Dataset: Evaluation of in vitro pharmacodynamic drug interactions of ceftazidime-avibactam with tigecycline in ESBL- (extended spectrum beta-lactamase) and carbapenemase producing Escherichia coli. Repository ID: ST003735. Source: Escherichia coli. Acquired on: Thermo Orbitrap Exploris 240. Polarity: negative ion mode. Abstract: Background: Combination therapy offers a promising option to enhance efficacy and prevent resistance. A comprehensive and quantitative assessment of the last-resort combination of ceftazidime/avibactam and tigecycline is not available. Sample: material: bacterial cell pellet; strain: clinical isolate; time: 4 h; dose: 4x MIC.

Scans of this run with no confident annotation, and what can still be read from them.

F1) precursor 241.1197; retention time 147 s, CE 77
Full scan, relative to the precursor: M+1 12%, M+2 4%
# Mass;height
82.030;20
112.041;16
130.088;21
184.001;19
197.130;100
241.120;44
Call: Tentatively Pyroglutamylleucine, CC(C)CC(NC(=O)C1CCC(=O)N1)C(=O)O or a related isomer (C11H18N2O4, [M-H]-).
Fragment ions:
  82.030 = C4H4NO-
  112.041 = C5H6NO2-
  130.088 = C6H12NO2-
  197.130 = C10H17N2O2- loss of CO2
  241.120 = C11H17N2O4- precursor
Chance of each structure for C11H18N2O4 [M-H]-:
  0.50 Pyroglutamylleucine, CC(C)CC(NC(=O)C1CCC(=O)N1)C(=O)O
  0.05 PyroglutamylIsoleucine, CCC(C)C(NC(=O)C1CCC(=O)N1)C(=O)O
  0.04 2-[(5-oxopyrrolidine-2-carbonyl)amino]hexanoic acid, CCCCC(NC(=O)C1CCC(=O)N1)C(=O)O
  0.41 something else

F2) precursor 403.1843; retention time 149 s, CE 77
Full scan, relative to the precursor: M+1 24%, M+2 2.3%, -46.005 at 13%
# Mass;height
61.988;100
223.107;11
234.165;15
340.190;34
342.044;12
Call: Formula candidates: C17H31N4O3S2-, score 0.21.

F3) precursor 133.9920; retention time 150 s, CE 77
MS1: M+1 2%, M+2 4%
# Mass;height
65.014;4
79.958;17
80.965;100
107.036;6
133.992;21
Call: [M-H]- of C3H5NO3S, probably 2-cyanoethanesulfonic acid, N#CCCS(=O)(=O)O.
Fragment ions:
  80.965 = HO3S- loss of C3H3N
  133.992 = C3H4NO3S- precursor
Chance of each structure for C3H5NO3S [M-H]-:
  0.78 2-cyanoethanesulfonic acid, N#CCCS(=O)(=O)O
  0.22 something else

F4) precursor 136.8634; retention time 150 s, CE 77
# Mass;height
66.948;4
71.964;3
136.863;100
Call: Reads as inorganic or metal-containing ion. This scan alone may not settle the call. The spectrum may be mixed.

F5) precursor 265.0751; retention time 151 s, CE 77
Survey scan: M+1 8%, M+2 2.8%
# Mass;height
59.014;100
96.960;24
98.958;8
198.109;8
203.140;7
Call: Ion formula probably C10H17O6S-.
Fragment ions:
  59.014 = C2H3O2-
  96.960 = HO4S-

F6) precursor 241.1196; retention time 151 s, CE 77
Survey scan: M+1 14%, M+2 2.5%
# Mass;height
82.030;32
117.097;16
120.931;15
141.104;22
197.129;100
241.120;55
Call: Likely formula C11H18N2O4 ([M-H]-, ion C11H17N2O4-).
Fragment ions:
  82.030 = C4H4NO-
  141.104 = C7H13N2O-
  197.129 = C10H17N2O2- loss of CO2
  241.120 = C11H17N2O4- precursor
Chance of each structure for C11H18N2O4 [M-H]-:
  0.48 Pyroglutamylleucine, CC(C)CC(NC(=O)C1CCC(=O)N1)C(=O)O
  0.18 PyroglutamylIsoleucine, CCC(C)C(NC(=O)C1CCC(=O)N1)C(=O)O
  0.34 something else

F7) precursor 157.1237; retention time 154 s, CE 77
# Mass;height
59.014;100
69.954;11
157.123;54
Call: Likely formula C9H18O2 ([M-H]-, ion C9H17O2-). This scan alone may not settle the call. The spectrum may be mixed.
Fragment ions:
  59.014 = C2H3O2- loss of C7H14
  157.123 = C9H17O2- precursor
Chance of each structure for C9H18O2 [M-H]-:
  0.26 Heptyl acetate, CCCCCCCOC(C)=O
  0.74 something else

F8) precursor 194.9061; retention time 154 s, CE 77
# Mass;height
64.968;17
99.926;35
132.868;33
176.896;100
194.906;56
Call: Reads as inorganic or metal-containing ion. This scan alone may not settle the call.

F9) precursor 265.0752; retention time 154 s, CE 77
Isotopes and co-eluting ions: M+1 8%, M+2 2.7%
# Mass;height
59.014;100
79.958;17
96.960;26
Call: Composition C10H17O6S-; not identified further. This scan alone may not settle the call.
Fragment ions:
  59.014 = C2H3O2-
  96.960 = HO4S-

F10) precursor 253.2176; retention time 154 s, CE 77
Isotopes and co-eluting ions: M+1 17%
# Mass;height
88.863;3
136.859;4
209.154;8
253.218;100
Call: Composition C16H29O2-; not identified further. Possibly formed in the source.

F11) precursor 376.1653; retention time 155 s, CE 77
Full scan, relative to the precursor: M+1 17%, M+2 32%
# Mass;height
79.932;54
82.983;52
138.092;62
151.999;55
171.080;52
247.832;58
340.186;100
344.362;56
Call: Composition C16H27ClN3O5-; not identified further. This ion alone may not settle the call.

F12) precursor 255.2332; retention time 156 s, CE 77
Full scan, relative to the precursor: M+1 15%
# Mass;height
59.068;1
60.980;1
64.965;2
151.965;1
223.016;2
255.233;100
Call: Composition C16H31O2-; not identified further. Possibly formed in the source.

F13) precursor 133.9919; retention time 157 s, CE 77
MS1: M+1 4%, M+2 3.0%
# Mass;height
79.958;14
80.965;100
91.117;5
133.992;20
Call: Likely formula C3H5NO3S ([M-H]-, ion C3H4NO3S-).
Fragment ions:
  80.965 = HO3S- loss of C3H3N
  133.992 = C3H4NO3S- precursor
Chance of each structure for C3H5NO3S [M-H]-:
  0.48 2-cyanoethanesulfonic acid, N#CCCS(=O)(=O)O
  0.52 something else

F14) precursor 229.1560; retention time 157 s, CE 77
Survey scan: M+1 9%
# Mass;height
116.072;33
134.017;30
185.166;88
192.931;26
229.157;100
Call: Likely formula C11H22N2O3 ([M-H]-, ion C11H21N2O3-).
Fragment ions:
  116.072 = C5H10NO2-
  185.166 = C10H21N2O- loss of CO2
  229.157 = C11H21N2O3- precursor
Chance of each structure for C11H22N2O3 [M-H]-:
  0.30 Leucylvaline, CC(C)CC(N)C(=O)NC(C(=O)O)C(C)C
  0.08 H-Ile-Val-OH, CCC(C)C(N)C(=O)NC(C(=O)O)C(C)C
  0.08 Valylleucine, CC(C)CC(NC(=O)C(N)C(C)C)C(=O)O
  0.03 ValylIsoleucine, CCC(C)C(NC(=O)C(N)C(C)C)C(=O)O
  0.51 something else

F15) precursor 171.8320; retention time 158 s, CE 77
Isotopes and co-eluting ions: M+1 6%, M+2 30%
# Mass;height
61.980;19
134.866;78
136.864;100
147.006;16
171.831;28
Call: Reads as inorganic or metal-containing ion. This scan alone may not settle the call.
